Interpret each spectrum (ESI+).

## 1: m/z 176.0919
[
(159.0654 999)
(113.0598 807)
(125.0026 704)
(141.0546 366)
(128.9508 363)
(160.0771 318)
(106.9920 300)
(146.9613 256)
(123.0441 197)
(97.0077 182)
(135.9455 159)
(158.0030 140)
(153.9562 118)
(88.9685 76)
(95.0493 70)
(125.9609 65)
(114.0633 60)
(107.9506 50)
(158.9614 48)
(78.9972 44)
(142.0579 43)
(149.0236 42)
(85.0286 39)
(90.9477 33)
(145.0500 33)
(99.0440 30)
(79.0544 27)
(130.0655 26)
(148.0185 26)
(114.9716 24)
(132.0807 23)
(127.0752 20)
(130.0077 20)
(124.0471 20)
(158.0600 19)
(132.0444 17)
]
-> Losses from the precursor: NH3 to 159.0654, H2O + NH3 to 141.0546. Eluted at 2.0 min.

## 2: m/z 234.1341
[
(181.0860 999) = C10H13O3+ (2 H2O + NH3 lost)
(199.0962 828) = C10H15O4+ (H2O + NH3 lost)
(203.1182 685)
(217.0989 684)
(153.0909 476) = C9H13O2+ (CH7NO3 lost)
(135.0803 398) = C9H11O+ (CH9NO4 lost)
(202.1068 379) = C9H16NO4+ (CH4O lost)
(217.0293 359)
(111.0440 356) = C6H7O2+ (C4H13NO3 lost)
(179.1062 288)
(113.0596 282) = C6H9O2+ (C4H11NO3 lost)
(189.1023 279)
(199.0606 247)
(171.0648 242) = C8H11O4+ (C2H9NO lost)
(99.0440 238) = C5H7O2+ (C5H13NO3 lost)
(153.0547 229) = C8H9O3+ (C2H11NO2 lost)
(217.0705 218)
(139.0750 218) = C8H11O2+ (C2H9NO3 lost)
(128.0705 217) = C6H10NO2+ (C4H10O3 lost)
(163.0753 212) = C10H11O2+ (H9NO3 lost)
(181.0493 209)
(93.0698 204) = C7H9+ (C3H11NO5 lost)
(142.0863 202) = C7H12NO2+ (C3H8O3 lost)
(110.0602 200) = C6H8NO+ (C4H12O4 lost)
(83.0492 127) = C5H7O+ (C5H13NO4 lost)
(125.0595 121) = C7H9O2+ (C3H11NO3 lost)
(216.1389 118)
(185.0446 118)
(97.0286 109) = C5H5O2+ (C5H15NO3 lost)
(95.0492 109) = C6H7O+ (C4H13NO4 lost)
(160.0971 107) = C7H14NO3+ (C3H6O2 lost)
(217.1338 106)
(97.0648 106) = C6H9O+ (C4H11NO4 lost)
(136.1118 104) = C9H14N+ (CH6O5 lost)
(127.0391 102) = C6H7O3+ (C4H13NO2 lost)
(141.0548 99) = C7H9O3+ (C3H11NO2 lost)
]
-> Ion formula probably C10H20NO5+. Confidence 0.57. Eluted at 1.9 min.

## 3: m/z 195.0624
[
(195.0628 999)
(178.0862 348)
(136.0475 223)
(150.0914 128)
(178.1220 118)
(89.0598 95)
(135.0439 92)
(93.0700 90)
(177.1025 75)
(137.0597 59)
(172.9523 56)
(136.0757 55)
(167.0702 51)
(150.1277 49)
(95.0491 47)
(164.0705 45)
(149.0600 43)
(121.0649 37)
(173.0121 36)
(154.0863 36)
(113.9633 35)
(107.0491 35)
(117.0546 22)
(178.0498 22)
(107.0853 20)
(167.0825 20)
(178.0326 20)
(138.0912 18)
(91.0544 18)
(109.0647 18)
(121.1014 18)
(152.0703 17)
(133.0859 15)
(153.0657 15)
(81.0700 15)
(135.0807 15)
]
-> Composition C8H12NaO4+; not identified further. This ion alone may not settle the call. Eluted at 1.9 min.

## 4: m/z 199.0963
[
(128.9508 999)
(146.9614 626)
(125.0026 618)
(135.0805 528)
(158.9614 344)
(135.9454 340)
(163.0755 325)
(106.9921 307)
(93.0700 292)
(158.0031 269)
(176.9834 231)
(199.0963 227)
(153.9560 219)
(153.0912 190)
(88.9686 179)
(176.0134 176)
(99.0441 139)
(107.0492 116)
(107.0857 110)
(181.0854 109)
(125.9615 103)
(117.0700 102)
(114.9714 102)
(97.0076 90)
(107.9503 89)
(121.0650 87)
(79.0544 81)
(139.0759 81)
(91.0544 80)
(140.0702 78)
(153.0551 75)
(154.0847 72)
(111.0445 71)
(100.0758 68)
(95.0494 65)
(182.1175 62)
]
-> Ion formula probably C10H15O4+. This spectrum alone may not be enough to confirm it. Some main peaks are unassigned, so the spectrum may be mixed. Eluted at 2.1 min.

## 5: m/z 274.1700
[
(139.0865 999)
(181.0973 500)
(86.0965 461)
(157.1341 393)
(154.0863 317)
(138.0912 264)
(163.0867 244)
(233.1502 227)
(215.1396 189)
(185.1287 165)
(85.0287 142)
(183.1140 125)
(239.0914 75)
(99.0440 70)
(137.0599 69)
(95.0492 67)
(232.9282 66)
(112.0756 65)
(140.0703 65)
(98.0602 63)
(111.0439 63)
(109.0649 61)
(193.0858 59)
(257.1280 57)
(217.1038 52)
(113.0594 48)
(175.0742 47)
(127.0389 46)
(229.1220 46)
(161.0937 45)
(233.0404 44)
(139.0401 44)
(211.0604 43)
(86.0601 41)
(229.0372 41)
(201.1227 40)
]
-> Low-mass fragments fit 157.1341 C8H17N2O+, 98.0602 C5H8NO+, 86.0965 C5H12N+. Eluted at 1.9 min.

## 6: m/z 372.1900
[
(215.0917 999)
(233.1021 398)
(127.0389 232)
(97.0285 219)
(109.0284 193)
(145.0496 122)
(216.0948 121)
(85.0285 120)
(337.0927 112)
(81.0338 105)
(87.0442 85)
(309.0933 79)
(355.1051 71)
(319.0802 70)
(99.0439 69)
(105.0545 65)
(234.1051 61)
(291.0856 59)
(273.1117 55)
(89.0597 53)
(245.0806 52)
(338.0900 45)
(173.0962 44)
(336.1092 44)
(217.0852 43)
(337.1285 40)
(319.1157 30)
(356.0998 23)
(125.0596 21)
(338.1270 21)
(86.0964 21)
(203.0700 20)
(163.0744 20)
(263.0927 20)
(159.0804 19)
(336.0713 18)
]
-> Low-mass fragments fit 105.0545 C4H9O3+, 89.0597 C4H9O2+, 87.0442 C4H7O2+, 85.0285 C4H5O2+, 81.0338 C5H5O+. Eluted at 1.8 min.

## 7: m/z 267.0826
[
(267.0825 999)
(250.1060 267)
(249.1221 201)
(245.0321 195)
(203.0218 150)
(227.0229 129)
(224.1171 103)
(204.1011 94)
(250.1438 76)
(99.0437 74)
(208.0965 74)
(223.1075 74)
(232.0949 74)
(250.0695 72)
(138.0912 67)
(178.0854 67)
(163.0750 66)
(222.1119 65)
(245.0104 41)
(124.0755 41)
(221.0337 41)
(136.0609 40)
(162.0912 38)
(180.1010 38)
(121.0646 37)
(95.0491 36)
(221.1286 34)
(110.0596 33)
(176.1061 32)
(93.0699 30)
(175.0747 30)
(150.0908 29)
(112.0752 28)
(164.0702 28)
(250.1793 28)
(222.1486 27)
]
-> Low-mass fragments fit 93.0699 C7H9+. Eluted at 2.0 min.

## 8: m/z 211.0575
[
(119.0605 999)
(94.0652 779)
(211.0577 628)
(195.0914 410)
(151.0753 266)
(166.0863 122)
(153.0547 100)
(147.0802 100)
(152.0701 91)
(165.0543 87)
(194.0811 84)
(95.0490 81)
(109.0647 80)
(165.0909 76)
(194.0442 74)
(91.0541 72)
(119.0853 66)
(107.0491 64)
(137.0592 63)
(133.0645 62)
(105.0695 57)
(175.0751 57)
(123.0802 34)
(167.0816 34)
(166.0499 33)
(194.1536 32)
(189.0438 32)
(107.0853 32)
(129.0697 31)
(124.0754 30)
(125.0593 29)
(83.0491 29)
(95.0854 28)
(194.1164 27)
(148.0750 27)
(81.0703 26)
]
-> Low-mass fragments fit 119.0605 C7H7N2+. Eluted at 1.9 min.

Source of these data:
Source given for the study: environmental samples
Instrument: Q Exactive
Preparation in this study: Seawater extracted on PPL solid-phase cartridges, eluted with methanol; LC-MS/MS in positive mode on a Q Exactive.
Method: positive mode
Material: seawater dissolved organic matter
Extract: PPL solid-phase extraction
Study: Marine DOM Hawaii K-Bay Survey
Tags: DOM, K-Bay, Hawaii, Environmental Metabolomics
